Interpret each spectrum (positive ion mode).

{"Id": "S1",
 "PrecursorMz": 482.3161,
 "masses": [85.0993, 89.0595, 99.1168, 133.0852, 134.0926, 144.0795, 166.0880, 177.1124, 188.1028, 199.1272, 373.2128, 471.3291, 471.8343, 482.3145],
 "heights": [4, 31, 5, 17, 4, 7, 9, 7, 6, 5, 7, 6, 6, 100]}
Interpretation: By mass alone: 99.1168 C7H15+, 89.0595 C4H9O2+. Commonly read as 89.0595 (polyethylene glycol unit), though other structures fit. Formula: undetermined. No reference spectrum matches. RT = 7.0 min

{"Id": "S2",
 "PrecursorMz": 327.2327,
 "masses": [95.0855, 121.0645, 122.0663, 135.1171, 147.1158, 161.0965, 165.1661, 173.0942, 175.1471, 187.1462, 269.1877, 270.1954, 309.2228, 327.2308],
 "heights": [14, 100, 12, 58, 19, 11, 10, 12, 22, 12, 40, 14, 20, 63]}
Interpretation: Likely formula C22H30O2 ([M+H]+, ion C22H31O2+). RT = 5.7 min.
Possible structures for C22H30O2 [M+H]+ (probability): CC(C=O)C1CCC2C3CCC4=CC(=O)C=CC4(C)C3CCC12C (0.26); C=CCOC1CCC2C3CCc4cc(OC)ccc4C3CCC12C (0.03); something else (0.71)
Fragment ions: 327.2308 C22H31O2+ (precursor); 309.2228 C22H29O+ (H2O lost); 175.1471 C13H19+ (C9H12O2 lost); 161.0965 C11H13O+ (C11H18O lost); 135.1171 C10H15+ (C12H16O2 lost); 121.0645 C8H9O+; 95.0855 C7H11+

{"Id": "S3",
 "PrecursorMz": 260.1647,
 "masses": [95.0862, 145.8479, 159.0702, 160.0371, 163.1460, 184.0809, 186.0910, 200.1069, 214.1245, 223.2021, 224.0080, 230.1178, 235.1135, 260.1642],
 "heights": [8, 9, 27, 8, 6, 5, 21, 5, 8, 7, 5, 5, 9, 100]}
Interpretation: Ion formula probably C16H22NO2+. RT = 4.7 min

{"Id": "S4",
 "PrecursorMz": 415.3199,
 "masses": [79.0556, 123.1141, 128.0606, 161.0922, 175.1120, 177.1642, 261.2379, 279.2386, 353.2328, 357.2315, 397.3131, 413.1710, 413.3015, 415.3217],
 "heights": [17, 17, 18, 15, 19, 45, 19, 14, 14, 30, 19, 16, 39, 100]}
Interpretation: Ion formula probably C27H43O3+. This scan alone may not settle the call. RT = 5.8 min

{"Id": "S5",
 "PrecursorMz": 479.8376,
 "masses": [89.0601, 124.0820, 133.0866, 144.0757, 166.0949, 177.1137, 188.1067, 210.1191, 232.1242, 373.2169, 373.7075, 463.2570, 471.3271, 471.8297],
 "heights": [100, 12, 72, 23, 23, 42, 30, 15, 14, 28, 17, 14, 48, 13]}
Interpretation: By mass alone: 133.0866 C6H13O3+, 89.0601 C4H9O2+. Commonly read as 133.0866 (polyethylene glycol unit), 89.0601 (polyethylene glycol unit), though other structures fit. Formula: undetermined. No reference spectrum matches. RT = 7.0 min

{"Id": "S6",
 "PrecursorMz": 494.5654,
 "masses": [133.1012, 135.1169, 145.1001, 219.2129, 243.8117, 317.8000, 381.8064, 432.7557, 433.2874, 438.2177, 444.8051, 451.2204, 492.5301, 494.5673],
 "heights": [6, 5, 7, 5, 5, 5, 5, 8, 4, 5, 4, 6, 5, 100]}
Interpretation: Ion formula probably C34H72N+. This scan alone may not settle the call. RT = 10.5 min

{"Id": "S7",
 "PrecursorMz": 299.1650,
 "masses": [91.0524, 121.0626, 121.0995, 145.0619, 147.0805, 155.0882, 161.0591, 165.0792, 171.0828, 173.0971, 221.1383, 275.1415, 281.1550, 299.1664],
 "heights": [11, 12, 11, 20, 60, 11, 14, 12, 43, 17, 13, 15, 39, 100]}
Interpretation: Composition C19H23O3+; not identified further. RT = 3.7 min

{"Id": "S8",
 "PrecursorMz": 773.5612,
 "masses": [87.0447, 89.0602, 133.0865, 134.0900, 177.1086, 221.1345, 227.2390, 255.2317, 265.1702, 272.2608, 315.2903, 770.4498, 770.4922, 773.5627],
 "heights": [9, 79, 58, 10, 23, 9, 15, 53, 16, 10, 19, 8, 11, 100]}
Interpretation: Likely formula C39H80O14 ([M+H]+, ion C39H81O14+). RT = 6.7 min.
Possible structures for C39H80O14 [M+H]+ (probability): CCCCCCCCCCCCCOCCOCCOCCOCCOCCOCCOCCOCCOCCOCCOCCOCCOCCO (0.38); something else (0.62)
Fragment ions: 773.5627 C39H81O14+ (precursor); 315.2903 C19H39O3+; 255.2317 C16H31O2+; 133.0865 C6H13O3+; 89.0602 C4H9O2+; 87.0447 C4H7O2+

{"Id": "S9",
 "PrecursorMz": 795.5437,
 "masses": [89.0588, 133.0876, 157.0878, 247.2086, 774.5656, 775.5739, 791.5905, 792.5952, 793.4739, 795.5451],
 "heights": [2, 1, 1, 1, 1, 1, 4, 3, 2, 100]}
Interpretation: Composition C39H80NaO14+; not identified further. This ion alone may not settle the call. RT = 6.7 min

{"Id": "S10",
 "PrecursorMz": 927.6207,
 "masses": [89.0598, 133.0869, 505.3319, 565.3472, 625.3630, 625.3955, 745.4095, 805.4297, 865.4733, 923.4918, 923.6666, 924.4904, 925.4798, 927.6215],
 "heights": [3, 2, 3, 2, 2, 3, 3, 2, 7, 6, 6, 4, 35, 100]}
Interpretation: By mass alone: 133.0869 C6H13O3+, 89.0598 C4H9O2+. Formula: undetermined. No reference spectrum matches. RT = 6.7 min

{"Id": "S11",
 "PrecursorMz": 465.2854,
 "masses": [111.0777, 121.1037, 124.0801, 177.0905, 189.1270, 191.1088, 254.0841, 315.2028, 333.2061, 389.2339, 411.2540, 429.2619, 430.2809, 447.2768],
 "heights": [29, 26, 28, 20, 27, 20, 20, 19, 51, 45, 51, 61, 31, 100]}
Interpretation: Precursor loses H2O to 447.2768, 3 H2O to 411.2540. Formula: undetermined. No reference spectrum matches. RT = 3.7 min

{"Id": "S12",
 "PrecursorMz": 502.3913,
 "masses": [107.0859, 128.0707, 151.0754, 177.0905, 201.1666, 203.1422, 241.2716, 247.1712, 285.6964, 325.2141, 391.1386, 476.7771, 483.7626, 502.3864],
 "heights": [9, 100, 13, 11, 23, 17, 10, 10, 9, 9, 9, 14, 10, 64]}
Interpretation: By mass alone: 107.0859 C8H11+. Formula candidates: C28H56NO4S+ (53% of fragment height); C31H52NO4+ (50% of fragment height). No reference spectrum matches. RT = 5.0 min

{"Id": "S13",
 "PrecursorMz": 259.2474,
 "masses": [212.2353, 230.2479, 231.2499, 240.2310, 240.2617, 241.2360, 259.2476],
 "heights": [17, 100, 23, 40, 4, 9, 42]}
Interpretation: Formula candidates: C13H31N4O+ (46% of fragment height). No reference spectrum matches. RT = 5.8 min

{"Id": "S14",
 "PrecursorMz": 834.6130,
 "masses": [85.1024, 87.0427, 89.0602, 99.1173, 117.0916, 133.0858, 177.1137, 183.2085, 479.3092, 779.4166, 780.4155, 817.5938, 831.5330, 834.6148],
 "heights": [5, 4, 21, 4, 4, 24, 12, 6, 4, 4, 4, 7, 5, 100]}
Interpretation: Ion formula probably C41H88NO15+. This scan alone may not settle the call. RT = 6.7 min.
Possible structures for C41H84O15 [M+NH4]+ (probability): CCCCCCCCCCCCCOCCOCCOCCOCCOCCOCCOCCOCCOCCOCCOCCOCCOCCOCCO (0.27); something else (0.73)
Fragment ions: 834.6148 C41H88NO15+ (precursor); 817.5938 C41H85O15+ (NH3 lost); 133.0858 C6H13O3+; 117.0916 C6H13O2+; 99.1173 C7H15+; 89.0602 C4H9O2+

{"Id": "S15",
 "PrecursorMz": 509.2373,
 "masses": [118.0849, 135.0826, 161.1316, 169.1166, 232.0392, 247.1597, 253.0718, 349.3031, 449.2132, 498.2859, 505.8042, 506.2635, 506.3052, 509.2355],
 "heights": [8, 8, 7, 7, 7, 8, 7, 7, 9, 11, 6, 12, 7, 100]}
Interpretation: Ion formula probably C24H38NaO10+. This scan alone may not settle the call. RT = 5.2 min

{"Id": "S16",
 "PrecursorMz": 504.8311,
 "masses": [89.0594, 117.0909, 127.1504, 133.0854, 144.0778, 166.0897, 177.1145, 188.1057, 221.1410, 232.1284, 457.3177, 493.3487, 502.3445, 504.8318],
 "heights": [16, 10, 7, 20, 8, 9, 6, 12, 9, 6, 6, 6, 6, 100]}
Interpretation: By mass alone: 89.0594 C4H9O2+. Commonly read as 89.0594 (polyethylene glycol unit), though other structures fit. Formula: undetermined. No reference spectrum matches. RT = 7.0 min

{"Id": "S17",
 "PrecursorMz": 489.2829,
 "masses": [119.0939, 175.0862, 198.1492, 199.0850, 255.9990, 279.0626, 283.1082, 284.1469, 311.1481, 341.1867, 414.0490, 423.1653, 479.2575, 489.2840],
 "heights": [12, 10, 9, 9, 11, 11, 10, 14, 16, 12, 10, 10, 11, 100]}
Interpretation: Composition C26H42NaO7+; not identified further. This ion alone may not settle the call. RT = 3.8 min

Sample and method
Species: Homo sapiens
Mass spectrometer: maXis
Study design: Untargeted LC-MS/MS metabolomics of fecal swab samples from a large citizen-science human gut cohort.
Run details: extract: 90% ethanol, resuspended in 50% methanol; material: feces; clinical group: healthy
Project: AmericanGut3K dataset
Repository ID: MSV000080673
